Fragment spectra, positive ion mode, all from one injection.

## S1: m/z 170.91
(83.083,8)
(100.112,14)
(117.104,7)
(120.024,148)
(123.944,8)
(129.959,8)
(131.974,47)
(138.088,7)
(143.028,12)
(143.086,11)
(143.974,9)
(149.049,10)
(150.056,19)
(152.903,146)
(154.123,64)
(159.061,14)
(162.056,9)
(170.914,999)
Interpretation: Reads as inorganic or metal-containing ion. RT 13.9 min.

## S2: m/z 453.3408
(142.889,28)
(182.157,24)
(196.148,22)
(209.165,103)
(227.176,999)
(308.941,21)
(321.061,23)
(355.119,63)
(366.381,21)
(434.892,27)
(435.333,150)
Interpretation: The ion at 227.176 would be the monomer if this is a proton-bound dimer. No confident formula. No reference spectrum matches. RT 13.9 min.

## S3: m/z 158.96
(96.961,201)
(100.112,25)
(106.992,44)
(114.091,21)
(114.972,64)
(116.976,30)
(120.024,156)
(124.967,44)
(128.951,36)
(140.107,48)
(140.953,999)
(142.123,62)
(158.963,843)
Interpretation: Reads as inorganic or metal-containing ion. This scan alone may not settle the call. RT 15.8 min.

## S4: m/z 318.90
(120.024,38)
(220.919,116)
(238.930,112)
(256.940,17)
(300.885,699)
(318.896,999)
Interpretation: Reads as inorganic or metal-containing ion. RT 15.0 min.

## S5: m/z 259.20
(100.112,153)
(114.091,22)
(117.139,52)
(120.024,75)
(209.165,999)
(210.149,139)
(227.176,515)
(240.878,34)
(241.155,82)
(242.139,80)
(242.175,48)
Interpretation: Fragments with one fitting formula: 117.139 C6H17N2+, 100.112 C6H14N+. No confident formula. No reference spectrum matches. RT 15.3 min.

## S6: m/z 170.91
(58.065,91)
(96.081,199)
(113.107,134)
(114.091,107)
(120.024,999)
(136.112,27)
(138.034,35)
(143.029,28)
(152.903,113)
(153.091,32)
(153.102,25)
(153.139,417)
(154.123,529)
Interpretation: No confident formula. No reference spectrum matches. RT 15.1 min.

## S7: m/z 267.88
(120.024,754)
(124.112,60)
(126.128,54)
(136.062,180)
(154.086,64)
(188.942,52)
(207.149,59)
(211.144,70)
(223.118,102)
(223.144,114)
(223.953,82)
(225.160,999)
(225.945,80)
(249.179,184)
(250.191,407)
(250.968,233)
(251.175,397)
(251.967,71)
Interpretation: No confident formula. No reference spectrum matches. RT 13.9 min.

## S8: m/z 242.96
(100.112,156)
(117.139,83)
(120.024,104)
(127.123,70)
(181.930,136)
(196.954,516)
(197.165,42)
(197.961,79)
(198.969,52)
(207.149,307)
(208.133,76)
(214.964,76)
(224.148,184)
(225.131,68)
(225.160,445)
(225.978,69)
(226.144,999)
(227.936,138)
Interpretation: Reads as metal adduct ion. RT 15.8 min.

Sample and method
Source given for the study: environmental samples
Acquired on: LTQ Orbitrap Velos Pro
Setting: Laurel stream
Microcosm type: biotic
Time: day 0
Health: hydraulic fracturing impacted
Treatment: DBNPA biocide
Material: stream water
Study: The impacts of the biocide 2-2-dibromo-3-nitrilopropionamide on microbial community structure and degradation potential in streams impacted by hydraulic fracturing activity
Tags: DBNPA, small molecule, bromine, stream water, fracking, metabolite
Repository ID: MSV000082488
